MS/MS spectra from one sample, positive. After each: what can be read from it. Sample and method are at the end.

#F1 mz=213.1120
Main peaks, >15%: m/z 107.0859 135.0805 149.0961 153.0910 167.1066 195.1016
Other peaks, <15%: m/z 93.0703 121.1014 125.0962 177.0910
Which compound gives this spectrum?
Composition C11H17O4+; not identified further. A better scan would help confirm this. Estimated probability 0.98. tR 277 s.
Peak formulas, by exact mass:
- 93.0703: C7H9+
- 107.0859: C8H11+
- 125.0962: C8H13O+ (loss of C3H4O3)
- 153.0910: C9H13O2+ (loss of C2H4O2)
- 167.1066: C10H15O2+ (loss of CH2O2)
- 177.0910: C11H13O2+ (loss of 2 H2O)
- 195.1016: C11H15O3+ (loss of H2O)

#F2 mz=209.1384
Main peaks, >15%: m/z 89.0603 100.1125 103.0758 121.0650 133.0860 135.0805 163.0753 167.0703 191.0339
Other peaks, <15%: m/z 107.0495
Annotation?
[M+H]+ of C9H20O5; best candidate, uncertain: COCCOCCOCCOCCO. Estimated probability 0.51. tR 165 s.
Peak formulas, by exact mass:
- 89.0603: C4H9O2+
- 103.0758: C5H11O2+
- 107.0495: C7H7O+
- 121.0650: C8H9O+ (loss of CH12O4)
Possible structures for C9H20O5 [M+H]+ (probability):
- COCCOCCOCCOCCO: 51%
- other: 49%

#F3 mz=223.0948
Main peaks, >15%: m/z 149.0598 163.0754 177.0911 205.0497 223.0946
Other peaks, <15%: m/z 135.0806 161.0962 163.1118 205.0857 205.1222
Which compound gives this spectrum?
C10H16NaO4+; most likely C10H16O4 as [M+Na]+. No structure assigned. Estimated probability 0.85. tR 253 s.
Peak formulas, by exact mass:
- 149.0598: C9H9O2+ (loss of CH7NaO2)
- 163.0754: C10H11O2+ (loss of H5NaO2)
- 223.0946: C10H16NaO4+ (precursor)
Possible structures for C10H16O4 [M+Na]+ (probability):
- Camphoric acid, CC1(C(=O)O)CCC(C(=O)O)C1(C)C: 9%
- other: 91%

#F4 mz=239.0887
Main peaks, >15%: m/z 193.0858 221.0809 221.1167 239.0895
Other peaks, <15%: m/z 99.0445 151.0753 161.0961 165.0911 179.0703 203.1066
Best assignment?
C10H16NaO5+; most likely C10H16O5 as [M+Na]+. No structure assigned. A better scan would help confirm this. Estimated probability 0.84. tR 216 s.
Peak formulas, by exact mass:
- 99.0445: C5H7O2+
- 151.0753: C9H11O2+ (loss of CH5NaO3)
- 165.0911: C10H13O2+ (loss of H3NaO3)
- 179.0703: C10H11O3+ (loss of H5NaO2)
- 239.0895: C10H16NaO5+ (precursor)

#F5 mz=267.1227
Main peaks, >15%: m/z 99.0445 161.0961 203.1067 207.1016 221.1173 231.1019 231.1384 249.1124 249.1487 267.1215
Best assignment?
Mass differences fit H2O to 249.1124, CH2O2 to 221.1173, C2H4O2 to 207.1016, CH2O2 + H2O to 203.1067. Low-mass fragments fit 99.0445 C5H7O2+. Formula: undetermined. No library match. tR 288 s.

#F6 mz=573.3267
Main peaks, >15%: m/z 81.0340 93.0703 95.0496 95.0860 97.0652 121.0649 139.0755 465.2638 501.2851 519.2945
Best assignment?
C29H49O11+; most likely C29H48O11 as [M+H]+. No structure assigned. Estimated probability 0.77. tR 211 s.
Peak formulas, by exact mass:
- 81.0340: C5H5O+
- 93.0703: C7H9+
- 95.0496: C6H7O+
- 95.0860: C7H11+
- 97.0652: C6H9O+
- 121.0649: C8H9O+
- 139.0755: C8H11O2+
- 501.2851: C29H41O7+ (loss of H8O4)
- 519.2945: C29H43O8+ (loss of 3 H2O)

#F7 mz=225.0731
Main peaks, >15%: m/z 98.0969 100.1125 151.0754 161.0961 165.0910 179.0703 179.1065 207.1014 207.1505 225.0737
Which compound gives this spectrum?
Ion formula probably C9H14NaO5+. tR 184 s.

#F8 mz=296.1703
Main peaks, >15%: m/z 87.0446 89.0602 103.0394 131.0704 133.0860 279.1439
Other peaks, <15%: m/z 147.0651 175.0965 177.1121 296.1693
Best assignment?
[M+NH4]+ of C12H22O7; best candidate, uncertain: 1,4,7,10,13,16-hexaoxacyclooctadecan-2-one, O=C1COCCOCCOCCOCCOCCO1. Estimated probability 0.66. tR 215 s.
Peak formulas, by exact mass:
- 87.0446: C4H7O2+
- 89.0602: C4H9O2+
- 103.0394: C4H7O3+
- 131.0704: C6H11O3+
- 147.0651: C6H11O4+
- 175.0965: C8H15O4+
- 177.1121: C8H17O4+
- 279.1439: C12H23O7+ (loss of NH3)
- 296.1693: C12H26NO7+ (precursor)
Possible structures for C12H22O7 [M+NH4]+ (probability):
- 1,4,7,10,13,16-hexaoxacyclooctadecan-2-one, O=C1COCCOCCOCCOCCOCCO1: 66%
- other: 34%

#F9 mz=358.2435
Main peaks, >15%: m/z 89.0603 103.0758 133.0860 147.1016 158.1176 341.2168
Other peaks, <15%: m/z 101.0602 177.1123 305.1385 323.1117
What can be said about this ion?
[M+NH4]+ of C15H32O8; best candidate, uncertain: COCCOCCOCCOCCOCCOCCOCCO. Estimated probability 0.69. tR 237 s.
Peak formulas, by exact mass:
- 89.0603: C4H9O2+
- 101.0602: C5H9O2+
- 103.0758: C5H11O2+
- 147.1016: C7H15O3+
- 158.1176: C8H16NO2+
- 177.1123: C8H17O4+
- 341.2168: C15H33O8+ (loss of NH3)
Possible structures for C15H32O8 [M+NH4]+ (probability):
- COCCOCCOCCOCCOCCOCCOCCO: 69%
- other: 31%

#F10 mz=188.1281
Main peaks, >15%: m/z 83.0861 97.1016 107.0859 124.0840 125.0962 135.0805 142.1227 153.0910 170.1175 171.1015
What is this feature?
[M+H]+ of C9H17NO3; best candidate, uncertain: 9-amino-9-oxononanoic acid, NC(=O)CCCCCCCC(=O)O. Estimated probability 0.52. tR 236 s.
Peak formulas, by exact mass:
- 83.0861: C6H11+
- 97.1016: C7H13+ (loss of C2H5NO3)
- 107.0859: C8H11+ (loss of CH7NO3)
- 125.0962: C8H13O+ (loss of CH5NO2)
- 142.1227: C8H16NO+ (loss of CH2O2)
- 153.0910: C9H13O2+ (loss of H2O + NH3)
- 170.1175: C9H16NO2+ (loss of H2O)
- 171.1015: C9H15O3+ (loss of NH3)
Possible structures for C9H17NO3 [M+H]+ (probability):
- 9-amino-9-oxononanoic acid, NC(=O)CCCCCCCC(=O)O: 52%
- 8-amino-7-oxononanoic acid, CC(N)C(=O)CCCCCC(=O)O: 7%
- 8-amino-2-methyl-8-oxooctanoic acid, CC(CCCCCC(N)=O)C(=O)O: 5%
- other: 36%

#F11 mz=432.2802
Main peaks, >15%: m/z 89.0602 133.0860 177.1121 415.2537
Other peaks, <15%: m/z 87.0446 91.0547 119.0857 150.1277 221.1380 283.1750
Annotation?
[M+NH4]+ of C18H38O10, probably Nonaethylene glycol, OCCOCCOCCOCCOCCOCCOCCOCCOCCO. Estimated probability 0.88. tR 202 s.
Peak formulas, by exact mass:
- 87.0446: C4H7O2+
- 89.0602: C4H9O2+ (*CCOCCO)
- 150.1277: C10H16N+
- 177.1121: C8H17O4+ (*CCOCCOCCOCCO)
- 415.2537: C18H39O10+ (loss of NH3)
Possible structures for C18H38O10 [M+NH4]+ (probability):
- Nonaethylene glycol, OCCOCCOCCOCCOCCOCCOCCOCCOCCO: 88%
- other: 12%

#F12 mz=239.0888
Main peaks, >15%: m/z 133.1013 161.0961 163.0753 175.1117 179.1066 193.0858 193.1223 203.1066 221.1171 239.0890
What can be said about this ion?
Composition C10H16NaO5+; not identified further. This ion alone may not settle the call. Estimated probability 0.98. tR 246 s.
Peak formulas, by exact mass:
- 163.0753: C10H11O2+ (loss of H5NaO3)
- 239.0890: C10H16NaO5+ (precursor)

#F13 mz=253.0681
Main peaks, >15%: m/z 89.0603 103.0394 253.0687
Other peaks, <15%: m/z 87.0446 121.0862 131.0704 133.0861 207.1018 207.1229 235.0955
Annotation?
C10H14NaO6+; most likely C10H14O6 as [M+Na]+. No structure assigned. Estimated probability 0.82. tR 147 s.
Peak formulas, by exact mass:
- 87.0446: C4H7O2+
- 89.0603: C4H9O2+
- 103.0394: C4H7O3+
- 131.0704: C6H11O3+
- 253.0687: C10H14NaO6+ (precursor)

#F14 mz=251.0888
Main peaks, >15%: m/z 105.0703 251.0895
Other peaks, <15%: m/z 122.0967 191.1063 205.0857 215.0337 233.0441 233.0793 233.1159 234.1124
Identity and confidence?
Ion formula probably C11H16NaO5+. Estimated probability 0.63. tR 206 s.
Peak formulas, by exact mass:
- 105.0703: C8H9+
- 233.0793: C11H14NaO4+ (loss of H2O)
- 251.0895: C11H16NaO5+ (precursor)

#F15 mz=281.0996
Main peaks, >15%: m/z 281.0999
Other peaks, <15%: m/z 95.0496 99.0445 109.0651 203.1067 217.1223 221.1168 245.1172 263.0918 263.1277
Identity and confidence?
Composition C12H18NaO6+; not identified further. This ion alone may not settle the call. Estimated probability 0.98. tR 261 s.
Peak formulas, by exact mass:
- 95.0496: C6H7O+
- 99.0445: C5H7O2+
- 109.0651: C7H9O+
- 281.0999: C12H18NaO6+ (precursor)

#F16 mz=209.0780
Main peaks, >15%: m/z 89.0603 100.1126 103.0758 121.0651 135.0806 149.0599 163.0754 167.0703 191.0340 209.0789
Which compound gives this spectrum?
C9H14NaO4+; most likely C9H14O4 as [M+Na]+. No structure assigned. A better scan would help confirm this. Estimated probability 0.76. tR 154 s.
Peak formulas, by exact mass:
- 89.0603: C4H9O2+
- 103.0758: C5H11O2+
- 121.0651: C8H9O+ (loss of CH5NaO3)
- 149.0599: C9H9O2+ (loss of H5NaO2)
- 167.0703: C9H11O3+ (loss of H3NaO)
- 209.0789: C9H14NaO4+ (precursor)

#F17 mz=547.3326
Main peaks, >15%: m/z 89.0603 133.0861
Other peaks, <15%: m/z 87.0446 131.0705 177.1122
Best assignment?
[M+H]+ of C24H50O13, probably dodecaethylene glycol, OCCOCCOCCOCCOCCOCCOCCOCCOCCOCCOCCOCCO. Estimated probability 0.84. tR 265 s.
Peak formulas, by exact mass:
- 87.0446: C4H7O2+
- 89.0603: C4H9O2+ (*CCOCCO)
- 177.1122: C8H17O4+ (*CCOCCOCCOCCO)
Possible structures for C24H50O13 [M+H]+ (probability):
- dodecaethylene glycol, OCCOCCOCCOCCOCCOCCOCCOCCOCCOCCOCCOCCO: 84%
- other: 16%

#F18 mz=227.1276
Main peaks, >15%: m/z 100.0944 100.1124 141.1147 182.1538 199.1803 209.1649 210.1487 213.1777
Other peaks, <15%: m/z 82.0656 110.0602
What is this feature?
C12H19O4+; most likely C12H18O4 as [M+H]+. No structure assigned. Some main peaks are unassigned, so the spectrum may be mixed. tR 279 s.

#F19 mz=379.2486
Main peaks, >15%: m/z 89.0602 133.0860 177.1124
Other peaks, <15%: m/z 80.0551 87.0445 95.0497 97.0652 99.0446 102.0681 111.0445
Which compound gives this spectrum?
Ion formula probably C22H35O5+. A better scan would help confirm this. Estimated probability 0.65. tR 277 s.
Peak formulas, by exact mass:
- 87.0445: C4H7O2+
- 95.0497: C6H7O+
- 97.0652: C6H9O+
- 99.0446: C5H7O2+
- 111.0445: C6H7O2+

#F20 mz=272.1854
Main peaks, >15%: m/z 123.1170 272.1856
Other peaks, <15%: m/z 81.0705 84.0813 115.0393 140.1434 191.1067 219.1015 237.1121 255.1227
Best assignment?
C14H26NO4+; most likely C14H25NO4 as [M+H]+. No structure assigned. A better scan would help confirm this. Estimated probability 0.78. tR 216 s.
Peak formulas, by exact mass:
- 81.0705: C6H9+
- 84.0813: C5H10N+
- 115.0393: C5H7O3+
- 123.1170: C9H15+
- 140.1434: C9H18N+
- 191.1067: C12H15O2+ (loss of C2H11NO2)
- 272.1856: C14H26NO4+ (precursor)
Possible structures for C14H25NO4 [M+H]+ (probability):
- CC1(C)CC(OC(=O)CCCC(=O)O)CC(C)(C)N1: 7%
- COC(=O)CCC(=O)OC1CC(C)(C)NC(C)(C)C1: 5%
- other: 88%

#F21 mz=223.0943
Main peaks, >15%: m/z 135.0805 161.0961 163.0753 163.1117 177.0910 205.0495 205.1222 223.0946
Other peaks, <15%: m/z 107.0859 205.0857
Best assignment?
C10H16NaO4+; most likely C10H16O4 as [M+Na]+. No structure assigned. A better scan would help confirm this. Estimated probability 0.77. tR 276 s.
Peak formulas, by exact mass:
- 107.0859: C8H11+
- 163.0753: C10H11O2+ (loss of H5NaO2)
- 223.0946: C10H16NaO4+ (precursor)

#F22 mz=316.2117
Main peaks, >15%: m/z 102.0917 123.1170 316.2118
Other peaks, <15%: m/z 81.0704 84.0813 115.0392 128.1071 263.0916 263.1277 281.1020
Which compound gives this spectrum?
C16H30NO5+; most likely C16H29NO5 as [M+H]+. No structure assigned. Estimated probability 0.88. tR 211 s.
Peak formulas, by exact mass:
- 81.0704: C6H9+
- 84.0813: C5H10N+
- 102.0917: C5H12NO+
- 115.0392: C5H7O3+
- 123.1170: C9H15+
- 128.1071: C7H14NO+
- 316.2118: C16H30NO5+ (precursor)

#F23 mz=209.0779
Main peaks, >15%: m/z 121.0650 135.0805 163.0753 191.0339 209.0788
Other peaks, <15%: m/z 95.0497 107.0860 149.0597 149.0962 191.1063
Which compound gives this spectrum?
C9H14NaO4+; most likely C9H14O4 as [M+Na]+. No structure assigned. This ion alone may not settle the call. Estimated probability 0.81. tR 203 s.
Peak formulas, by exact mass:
- 95.0497: C6H7O+
- 107.0860: C8H11+
- 121.0650: C8H9O+ (loss of CH5NaO3)
- 149.0597: C9H9O2+ (loss of H5NaO2)
- 209.0788: C9H14NaO4+ (precursor)

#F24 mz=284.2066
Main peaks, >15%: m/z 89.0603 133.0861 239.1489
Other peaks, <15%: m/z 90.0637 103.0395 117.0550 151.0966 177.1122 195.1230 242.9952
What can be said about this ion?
[M+NH4]+ of C12H26O6; best candidate, uncertain: 3,6,9,12,15-Pentaoxaheptadecan-1-ol, CCOCCOCCOCCOCCOCCO. Estimated probability 0.53. tR 143 s.
Peak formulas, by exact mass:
- 89.0603: C4H9O2+
- 103.0395: C4H7O3+
- 117.0550: C5H9O3+
- 151.0966: C6H15O4+
- 239.1489: C10H23O6+ (loss of C2H7N)
Possible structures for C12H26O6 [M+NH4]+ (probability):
- 3,6,9,12,15-Pentaoxaheptadecan-1-ol, CCOCCOCCOCCOCCOCCO: 53%
- other: 47%

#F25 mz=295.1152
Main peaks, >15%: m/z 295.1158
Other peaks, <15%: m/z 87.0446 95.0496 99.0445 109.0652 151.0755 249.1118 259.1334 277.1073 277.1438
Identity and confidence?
C13H20NaO6+; most likely C13H20O6 as [M+Na]+. No structure assigned. Estimated probability 0.76. tR 278 s.
Peak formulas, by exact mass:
- 87.0446: C4H7O2+
- 95.0496: C6H7O+
- 99.0445: C5H7O2+
- 109.0652: C7H9O+
- 151.0755: C9H11O2+
- 295.1158: C13H20NaO6+ (precursor)

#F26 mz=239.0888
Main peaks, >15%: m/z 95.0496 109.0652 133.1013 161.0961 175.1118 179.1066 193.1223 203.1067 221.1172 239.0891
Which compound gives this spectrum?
C10H16NaO5+; most likely C10H16O5 as [M+Na]+. No structure assigned. A better scan would help confirm this. Estimated probability 0.73. tR 268 s.
Peak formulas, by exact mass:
- 95.0496: C6H7O+
- 109.0652: C7H9O+
- 239.0891: C10H16NaO5+ (precursor)

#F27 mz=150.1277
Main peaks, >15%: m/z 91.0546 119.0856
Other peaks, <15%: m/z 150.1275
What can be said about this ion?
Composition C10H16N+; not identified further. Estimated probability 1.00. tR 205 s.
Peak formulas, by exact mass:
- 91.0546: C7H7+ (loss of C3H9N)
- 119.0856: C9H11+ (loss of CH5N)
- 150.1275: C10H16N+ (precursor)

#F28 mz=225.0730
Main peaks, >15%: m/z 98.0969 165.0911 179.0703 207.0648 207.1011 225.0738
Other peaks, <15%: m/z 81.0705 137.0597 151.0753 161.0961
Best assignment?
Ion formula probably C9H14NaO5+. Estimated probability 0.58. tR 147 s.
Peak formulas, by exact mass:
- 81.0705: C6H9+
- 137.0597: C8H9O2+ (loss of CH5NaO3)
- 151.0753: C9H11O2+ (loss of H3NaO3)
- 225.0738: C9H14NaO5+ (precursor)

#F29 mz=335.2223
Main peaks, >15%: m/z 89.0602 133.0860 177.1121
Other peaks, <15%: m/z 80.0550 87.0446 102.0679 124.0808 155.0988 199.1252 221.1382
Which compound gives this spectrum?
C20H31O4+; most likely C20H30O4 as [M+H]+. No structure assigned. Estimated probability 0.78. tR 283 s.
Peak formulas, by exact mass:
- 87.0446: C4H7O2+
Possible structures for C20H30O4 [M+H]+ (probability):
- Prostaglandin J2, CCCCCC(O)C=CC1C(=O)C=CC1CC=CCCCC(=O)O: 28%
- other: 72%

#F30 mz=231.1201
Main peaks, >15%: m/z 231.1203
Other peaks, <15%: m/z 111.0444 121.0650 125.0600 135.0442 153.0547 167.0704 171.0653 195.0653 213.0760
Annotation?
Ion formula probably C9H20NaO5+. Estimated probability 0.78. tR 165 s.
Peak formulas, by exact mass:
- 111.0444: C6H7O2+
- 121.0650: C8H9O+
- 125.0600: C7H9O2+
- 231.1203: C9H20NaO5+ (precursor)

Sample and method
Study organism: Lingulodinium
Mass spectrometer: Q Exactive
Preparation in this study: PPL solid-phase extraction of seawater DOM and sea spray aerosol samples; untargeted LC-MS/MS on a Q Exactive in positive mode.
Material: sea spray aerosol (PPL extracted)
Setting: coastal pier, red tide bloom
Method: positive mode
Study: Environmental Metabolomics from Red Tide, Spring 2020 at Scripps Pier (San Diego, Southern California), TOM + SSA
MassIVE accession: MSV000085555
